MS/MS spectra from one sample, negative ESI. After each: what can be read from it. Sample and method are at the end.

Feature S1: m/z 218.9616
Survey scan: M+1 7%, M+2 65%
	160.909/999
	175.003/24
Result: Tentative composition C8H5Cl2O3-. A better scan would help confirm this. Much of the strong signal is not assigned to this ion. It comes off at 3145 s. CE 35.

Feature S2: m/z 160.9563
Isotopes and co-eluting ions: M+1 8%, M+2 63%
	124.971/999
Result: Tentative composition C6H3Cl2O-. May be an in-source fragment. Much of the strong signal is not assigned to this ion. It comes off at 3146 s. CE 35.

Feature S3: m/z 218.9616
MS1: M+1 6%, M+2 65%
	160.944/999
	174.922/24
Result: Tentative composition C8H5Cl2O3-. A better scan would help confirm this. Much of the strong signal is not assigned to this ion. It comes off at 3147 s. CE 35.

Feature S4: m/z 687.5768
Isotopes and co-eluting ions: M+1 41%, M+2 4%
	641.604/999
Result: Reads as inorganic or metal-containing ion. A better scan would help confirm this. Confidence 0.78. It comes off at 3147 s. CE 35.

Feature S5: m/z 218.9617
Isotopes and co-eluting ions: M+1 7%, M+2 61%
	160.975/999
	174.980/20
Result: Composition C8H5Cl2O3-; not identified further. A better scan would help confirm this. Much of the strong signal is not assigned to this ion. It comes off at 3148 s. CE 35.

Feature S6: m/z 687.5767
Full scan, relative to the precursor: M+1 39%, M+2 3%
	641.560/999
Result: Reads as inorganic or metal-containing ion. A better scan would help confirm this. Confidence 0.78. It comes off at 3149 s. CE 35.

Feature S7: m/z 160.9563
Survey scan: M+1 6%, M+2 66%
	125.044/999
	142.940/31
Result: Tentative composition C6H3Cl2O-. May be an in-source fragment. Much of the strong signal is not assigned to this ion. It comes off at 3149 s. CE 35.

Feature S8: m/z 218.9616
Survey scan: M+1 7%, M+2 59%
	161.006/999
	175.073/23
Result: Tentative composition C8H5Cl2O3-. A better scan would help confirm this. Much of the strong signal is not assigned to this ion. It comes off at 3150 s. CE 35.

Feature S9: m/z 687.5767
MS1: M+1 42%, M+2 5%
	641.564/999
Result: Reads as inorganic or metal-containing ion. A better scan would help confirm this. Confidence 0.78. It comes off at 3151 s. CE 35.

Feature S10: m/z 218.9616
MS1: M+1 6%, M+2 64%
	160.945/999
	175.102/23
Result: Tentative composition C8H5Cl2O3-. A better scan would help confirm this. Much of the strong signal is not assigned to this ion. It comes off at 3152 s. CE 35.

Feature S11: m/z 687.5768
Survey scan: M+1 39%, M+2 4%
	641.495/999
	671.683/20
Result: Reads as inorganic or metal-containing ion. A better scan would help confirm this. Confidence 0.78. It comes off at 3152 s. CE 35.

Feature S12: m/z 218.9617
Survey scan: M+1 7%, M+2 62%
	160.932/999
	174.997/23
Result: Composition C8H5Cl2O3-; not identified further. A better scan would help confirm this. Much of the strong signal is not assigned to this ion. It comes off at 3154 s. CE 35.

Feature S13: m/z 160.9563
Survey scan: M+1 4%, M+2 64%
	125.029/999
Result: Tentative composition C6H3Cl2O-. May be an in-source fragment. Much of the strong signal is not assigned to this ion. It comes off at 3155 s. CE 35.

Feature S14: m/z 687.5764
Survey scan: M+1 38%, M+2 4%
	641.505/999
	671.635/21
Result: Reads as inorganic or metal-containing ion. A better scan would help confirm this. Confidence 0.78. It comes off at 3156 s. CE 35.

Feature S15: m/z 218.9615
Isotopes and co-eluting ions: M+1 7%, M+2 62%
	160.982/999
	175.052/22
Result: Tentative composition C8H5Cl2O3-. Much of the strong signal is not assigned to this ion. It comes off at 3156 s. CE 35.

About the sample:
Listed for the study as a whole: Jatropha curcas, blank sample
Instrument: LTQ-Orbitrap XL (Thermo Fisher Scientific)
Sample metadata: isolate: KDRI2022_SE15_JC0002; tissue: fruit; dev stage: stage 2; organism: Jatropha curcas
Study: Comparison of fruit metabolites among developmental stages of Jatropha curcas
